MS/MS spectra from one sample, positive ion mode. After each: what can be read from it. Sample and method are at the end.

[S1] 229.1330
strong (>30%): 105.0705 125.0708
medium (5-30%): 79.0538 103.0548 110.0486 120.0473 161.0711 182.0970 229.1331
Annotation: By mass alone: 125.0708 C6H9N2O+, 103.0548 C8H7+, 79.0538 C6H7+. Formula: undetermined. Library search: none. Retention 297 s.

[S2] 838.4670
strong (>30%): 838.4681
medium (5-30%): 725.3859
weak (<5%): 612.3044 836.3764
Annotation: Ion C41H65N7NaO10+, likely [M+Na]+ of C41H65N7O10; structure open. A better scan would help confirm this. Retention 327 s.

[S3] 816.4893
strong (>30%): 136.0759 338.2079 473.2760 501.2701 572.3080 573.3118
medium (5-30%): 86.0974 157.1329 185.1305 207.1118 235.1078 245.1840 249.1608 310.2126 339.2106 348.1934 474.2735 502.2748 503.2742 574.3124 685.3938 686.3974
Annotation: Ion C41H66N7O10+, likely [M+H]+ of C41H65N7O10; structure open. Retention 327 s.

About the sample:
Source given for the study: food metagenome
Acquired on: maXis
Method: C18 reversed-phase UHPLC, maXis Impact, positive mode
Extract: ethanol
Material: coffee
Data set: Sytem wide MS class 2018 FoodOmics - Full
